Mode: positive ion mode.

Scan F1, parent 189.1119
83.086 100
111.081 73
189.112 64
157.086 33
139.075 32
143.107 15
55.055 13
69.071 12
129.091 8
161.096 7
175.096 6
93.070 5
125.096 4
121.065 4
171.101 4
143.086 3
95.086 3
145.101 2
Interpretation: Tentatively Suberic acid monomethyl ester, COC(=O)CCCCCCC(=O)O or a related isomer (C9H16O4, [M+H]+). Confidence 0.51. It comes off at 355 s.
Chance of each structure for C9H16O4 [M+H]+: Suberic acid monomethyl ester, COC(=O)CCCCCCC(=O)O, p=35%; Azelaic acid, O=C(O)CCCCCCCC(=O)O, p=10%; something else, p=55%
Assigned peaks: 55.055: C4H7+ loss of C5H10O4; 69.071: C5H9+ loss of C4H8O4; 83.086: C6H11+ loss of C3H6O4; 93.070: C7H9+ loss of C2H8O4; 111.081: C7H11O+ loss of C2H6O3; 125.096: C8H13O+ loss of CH2O2 + H2O; 129.091: C7H13O2+ loss of C2H4O2; 139.075: C8H11O2+ loss of CH6O2; 143.107: C8H15O2+ loss of CH2O2; 157.086: C8H13O3+ loss of CH4O; 175.096: C8H15O4+ loss of CH2; 189.112: C9H17O4+ precursor

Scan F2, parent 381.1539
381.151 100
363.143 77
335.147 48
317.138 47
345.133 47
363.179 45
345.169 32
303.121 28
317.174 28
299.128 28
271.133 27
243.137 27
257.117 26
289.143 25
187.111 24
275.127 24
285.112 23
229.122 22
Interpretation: Mass differences fit 2 H2O to 345.133, CH2O2 + H2O to 317.138. It comes off at 353 s.

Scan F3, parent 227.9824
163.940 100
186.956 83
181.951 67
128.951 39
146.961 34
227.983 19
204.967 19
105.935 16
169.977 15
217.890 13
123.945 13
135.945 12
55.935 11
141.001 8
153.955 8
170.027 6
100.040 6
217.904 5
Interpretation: Likely inorganic or metal-containing ion. Confidence 0.80. It comes off at 358 s.

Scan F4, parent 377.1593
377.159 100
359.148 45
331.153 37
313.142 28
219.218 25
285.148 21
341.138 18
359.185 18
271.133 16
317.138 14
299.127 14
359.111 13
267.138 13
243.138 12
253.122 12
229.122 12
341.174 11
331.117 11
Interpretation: Composition C20H25O7+; not identified further. Confidence 1.00. It comes off at 356 s.
Assigned peaks: 229.122: C15H17O2+ loss of C5H8O5; 243.138: C16H19O2+ loss of C4H6O5; 253.122: C17H17O2+ loss of C3H8O5; 267.138: C18H19O2+ loss of C2H6O5; 271.133: C17H19O3+ loss of C3H6O4; 285.148: C18H21O3+ loss of C2H4O4; 341.138: C20H21O5+ loss of 2 H2O; 377.159: C20H25O7+ precursor

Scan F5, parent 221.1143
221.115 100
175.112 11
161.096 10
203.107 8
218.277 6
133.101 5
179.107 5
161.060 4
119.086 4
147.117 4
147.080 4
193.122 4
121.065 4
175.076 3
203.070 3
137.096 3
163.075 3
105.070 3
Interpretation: C11H18NaO3+; most likely C11H18O3 as [M+Na]+. No structure assigned. A better scan would help confirm this. Confidence 0.77. It comes off at 357 s.
Assigned peaks: 105.070: C8H9+ loss of C3H9NaO3; 119.086: C9H11+ loss of C2H7NaO3; 121.065: C8H9O+ loss of C3H9NaO2; 133.101: C10H13+ loss of CH5NaO3; 137.096: C9H13O+ loss of C2H5NaO2; 147.080: C10H11O+ loss of CH7NaO2; 147.117: C11H15+ loss of H3NaO3; 161.096: C11H13O+ loss of H5NaO2; 179.107: C11H15O2+ loss of H3NaO; 221.115: C11H18NaO3+ precursor

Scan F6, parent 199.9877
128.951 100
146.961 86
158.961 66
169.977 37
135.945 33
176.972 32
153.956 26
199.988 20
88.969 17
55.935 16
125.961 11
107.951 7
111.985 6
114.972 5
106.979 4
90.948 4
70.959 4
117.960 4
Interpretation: Likely inorganic or metal-containing ion. Confidence 0.80. It comes off at 382 s.

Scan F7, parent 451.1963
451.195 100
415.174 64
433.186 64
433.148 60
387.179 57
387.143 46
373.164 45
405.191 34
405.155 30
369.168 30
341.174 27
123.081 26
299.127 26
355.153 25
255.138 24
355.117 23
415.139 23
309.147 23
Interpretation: Ion formula probably C23H31O9+. Confidence 0.85. It comes off at 388 s.
Assigned peaks: 123.081: C8H11O+; 255.138: C17H19O2+ loss of C6H12O7; 373.164: C21H25O6+ loss of C2H6O3; 387.143: C21H23O7+ loss of C2H8O2; 405.155: C21H25O8+ loss of C2H6O; 405.191: C22H29O7+ loss of CH2O2; 433.186: C23H29O8+ loss of H2O; 451.195: C23H31O9+ precursor

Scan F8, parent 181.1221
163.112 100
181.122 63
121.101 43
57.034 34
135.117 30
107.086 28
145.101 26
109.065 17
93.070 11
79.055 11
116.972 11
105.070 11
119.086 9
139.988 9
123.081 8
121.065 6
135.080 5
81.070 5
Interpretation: [M+H]+ of C11H16O2, probably Dihydroactinidiolide, CC1(C)CCCC2(C)OC(=O)C=C12. Likely class: Benzofurans. Confidence 0.80. It comes off at 356 s.
Chance of each structure for C11H16O2 [M+H]+: Dihydroactinidiolide, CC1(C)CCCC2(C)OC(=O)C=C12, p=80%; something else, p=20%
Assigned peaks: 57.034: C3H5O+ loss of C8H12O; 79.055: C6H7+ loss of C5H10O2; 81.070: C6H9+ loss of C5H8O2; 93.070: C7H9+ loss of C4H8O2; 105.070: C8H9+ loss of C3H8O2; 107.086: C8H11+ loss of C3H6O2; 109.065: C7H9O+ loss of C4H8O; 119.086: C9H11+ loss of C2H6O2; 121.065: C8H9O+ loss of C3H8O; 121.101: C9H13+ loss of C2H4O2; 123.081: C8H11O+ loss of C3H6O; 135.080: C9H11O+ loss of C2H6O; 135.117: C10H15+ loss of CH2O2; 145.101: C11H13+ loss of 2 H2O; 163.112: C11H15O+ loss of H2O; 181.122: C11H17O2+ precursor

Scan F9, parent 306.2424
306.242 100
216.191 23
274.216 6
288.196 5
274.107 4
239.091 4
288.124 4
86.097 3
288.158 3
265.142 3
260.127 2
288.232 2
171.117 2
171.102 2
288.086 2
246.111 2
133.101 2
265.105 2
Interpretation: Composition C19H32NO2+; not identified further. A better scan would help confirm this. It comes off at 369 s.

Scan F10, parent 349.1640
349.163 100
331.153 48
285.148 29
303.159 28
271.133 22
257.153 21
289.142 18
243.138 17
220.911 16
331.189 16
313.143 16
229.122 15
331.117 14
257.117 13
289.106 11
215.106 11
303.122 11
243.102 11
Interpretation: Mass differences fit H2O to 331.153, CH2O2 to 303.159, C2H4O2 to 289.142, CH2O2 + H2O to 285.148. It comes off at 379 s.

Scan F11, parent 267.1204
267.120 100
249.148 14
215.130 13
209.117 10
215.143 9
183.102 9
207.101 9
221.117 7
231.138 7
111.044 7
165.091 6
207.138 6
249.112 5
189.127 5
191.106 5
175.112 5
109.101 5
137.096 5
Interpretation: Small ions: 137.096 C9H13O+, 111.044 C6H7O2+, 109.101 C8H13+. It comes off at 379 s.

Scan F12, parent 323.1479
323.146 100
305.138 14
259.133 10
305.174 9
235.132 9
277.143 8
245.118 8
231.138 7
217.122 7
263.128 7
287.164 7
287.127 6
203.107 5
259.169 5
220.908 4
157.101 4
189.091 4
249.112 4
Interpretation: Mass differences fit H2O to 305.138, CH2O2 to 277.143, C2H4O2 to 263.128, CH2O2 + H2O to 259.133. Small ions: 157.101 C12H13+. It comes off at 376 s.

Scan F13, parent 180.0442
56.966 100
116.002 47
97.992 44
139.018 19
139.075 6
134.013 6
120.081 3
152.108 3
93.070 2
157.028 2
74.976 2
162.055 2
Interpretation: Likely calcium adduct ion: CaC6H10N3O+. Confidence 0.90. It comes off at 354 s.

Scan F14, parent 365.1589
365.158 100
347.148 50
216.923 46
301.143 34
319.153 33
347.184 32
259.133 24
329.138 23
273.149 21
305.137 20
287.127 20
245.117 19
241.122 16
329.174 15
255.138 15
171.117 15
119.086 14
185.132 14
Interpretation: C19H25O7+; most likely C19H24O7 as [M+H]+. No structure assigned. Confidence 0.92. It comes off at 374 s.
Assigned peaks: 119.086: C9H11+; 171.117: C13H15+ loss of C6H10O7; 185.132: C14H17+ loss of C5H8O7; 241.122: C16H17O2+ loss of C3H8O5; 245.117: C15H17O3+ loss of C4H8O4; 255.138: C17H19O2+ loss of C2H6O5; 259.133: C16H19O3+ loss of C3H6O4; 273.149: C17H21O3+ loss of C2H4O4; 301.143: C18H21O4+ loss of CH2O2 + H2O; 329.138: C19H21O5+ loss of 2 H2O; 365.158: C19H25O7+ precursor

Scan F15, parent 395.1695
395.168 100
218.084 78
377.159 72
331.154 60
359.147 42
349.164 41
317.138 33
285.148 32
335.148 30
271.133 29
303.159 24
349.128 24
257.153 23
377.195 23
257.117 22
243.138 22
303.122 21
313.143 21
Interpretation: Mass differences fit H2O to 377.159, C2H6O to 349.128, CH2O2 + H2O to 331.154. It comes off at 378 s.

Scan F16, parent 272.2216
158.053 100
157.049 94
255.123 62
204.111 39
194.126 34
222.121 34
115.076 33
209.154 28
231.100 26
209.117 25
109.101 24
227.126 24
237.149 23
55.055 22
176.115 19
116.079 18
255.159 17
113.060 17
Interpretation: Ion formula probably C15H30NO3+. A better scan would help confirm this. Much of the strong signal is not assigned to this ion. It comes off at 382 s.

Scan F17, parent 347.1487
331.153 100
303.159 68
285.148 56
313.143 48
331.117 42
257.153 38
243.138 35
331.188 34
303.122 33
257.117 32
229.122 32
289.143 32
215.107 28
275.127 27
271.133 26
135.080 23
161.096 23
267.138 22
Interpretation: Composition C19H23O6+; not identified further. Confidence 0.95. It comes off at 360 s.
Assigned peaks: 135.080: C9H11O+; 161.096: C11H13O+ loss of C8H10O5; 215.107: C14H15O2+ loss of C5H8O4; 229.122: C15H17O2+ loss of C4H6O4; 243.138: C16H19O2+ loss of C3H4O4; 257.117: C16H17O3+ loss of C3H6O3; 257.153: C17H21O2+ loss of C2H2O4; 267.138: C18H19O2+ loss of CH4O4; 271.133: C17H19O3+ loss of C2H4O3; 275.127: C16H19O4+ loss of C3H4O2; 285.148: C18H21O3+ loss of CH2O3; 303.159: C18H23O4+ loss of CO2

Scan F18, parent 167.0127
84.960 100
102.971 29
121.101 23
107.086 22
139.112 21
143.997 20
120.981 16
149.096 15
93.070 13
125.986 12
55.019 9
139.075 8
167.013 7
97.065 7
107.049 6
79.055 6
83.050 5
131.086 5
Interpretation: Likely calcium adduct ion: CaC5H7N2O2+. A better scan would help confirm this. Confidence 0.74. It comes off at 377 s.

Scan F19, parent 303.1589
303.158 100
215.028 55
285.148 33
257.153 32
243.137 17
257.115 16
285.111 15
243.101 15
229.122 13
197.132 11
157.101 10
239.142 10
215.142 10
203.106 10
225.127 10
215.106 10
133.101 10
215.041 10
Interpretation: Mass differences fit CH2O2 to 257.153, C2H4O2 to 243.137, CH2O2 + H2O to 239.142, C6H10O4 to 157.101. Small ions: 133.101 C10H13+. It comes off at 388 s.

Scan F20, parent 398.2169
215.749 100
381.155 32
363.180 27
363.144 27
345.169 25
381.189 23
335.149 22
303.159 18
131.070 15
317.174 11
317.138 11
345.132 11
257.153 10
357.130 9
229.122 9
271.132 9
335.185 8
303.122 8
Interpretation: C20H32NO7+; most likely C20H28O7 as [M+NH4]+. No structure assigned. Much of the strong signal is not assigned to this ion. It comes off at 381 s.

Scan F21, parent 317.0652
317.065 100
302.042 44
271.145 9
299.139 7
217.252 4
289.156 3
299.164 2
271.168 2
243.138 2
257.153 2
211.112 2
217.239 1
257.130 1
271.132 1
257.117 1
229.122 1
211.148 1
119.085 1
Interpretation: Composition C16H13O7+; not identified further. Likely class: Flavonoids. A better scan would help confirm this. Confidence 0.93. It comes off at 388 s.
Assigned peaks: 302.042: C15H10O7+•; 317.065: C16H13O7+ precursor

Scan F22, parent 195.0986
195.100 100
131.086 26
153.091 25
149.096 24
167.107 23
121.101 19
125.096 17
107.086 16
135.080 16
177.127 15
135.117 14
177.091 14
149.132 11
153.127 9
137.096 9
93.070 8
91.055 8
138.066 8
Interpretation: C9H16NaO3+; most likely C9H16O3 as [M+Na]+. No structure assigned. Another ion of the same compound would help confirm this. Confidence 0.75. It comes off at 351 s.
Assigned peaks: 91.055: C7H7+ loss of C2H9NaO3; 93.070: C7H9+ loss of C2H7NaO3; 107.086: C8H11+ loss of CH5NaO3; 121.101: C9H13+ loss of H3NaO3; 125.096: C8H13O+ loss of CH3NaO2; 135.080: C9H11O+ loss of H5NaO2; 137.096: C9H13O+ loss of H3NaO2; 153.091: C9H13O2+ loss of H3NaO; 195.100: C9H16NaO3+ precursor

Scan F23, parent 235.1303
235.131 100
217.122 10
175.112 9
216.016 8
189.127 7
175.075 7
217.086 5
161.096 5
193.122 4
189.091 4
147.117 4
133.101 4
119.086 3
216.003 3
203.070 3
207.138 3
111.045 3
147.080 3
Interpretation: C12H20NaO3+; most likely C12H20O3 as [M+Na]+. No structure assigned. It comes off at 385 s.

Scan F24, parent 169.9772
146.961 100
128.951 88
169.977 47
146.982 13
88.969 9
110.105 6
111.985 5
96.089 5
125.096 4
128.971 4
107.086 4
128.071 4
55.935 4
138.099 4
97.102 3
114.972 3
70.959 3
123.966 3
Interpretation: Likely inorganic or metal-containing ion. Confidence 0.80. It comes off at 371 s.

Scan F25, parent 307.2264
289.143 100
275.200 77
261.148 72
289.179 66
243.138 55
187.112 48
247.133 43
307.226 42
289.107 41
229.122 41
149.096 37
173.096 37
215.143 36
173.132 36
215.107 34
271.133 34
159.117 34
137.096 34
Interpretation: Ion formula probably C19H31O3+. It comes off at 373 s.

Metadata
Source given for the study: environmental samples
Study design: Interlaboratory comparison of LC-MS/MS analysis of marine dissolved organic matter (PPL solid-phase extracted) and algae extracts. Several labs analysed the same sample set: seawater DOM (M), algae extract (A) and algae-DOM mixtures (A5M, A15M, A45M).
Sample metadata: method: laboratory 8; extract: PPL solid-phase extraction; material: algae extract 45% in marine DOM
Dataset: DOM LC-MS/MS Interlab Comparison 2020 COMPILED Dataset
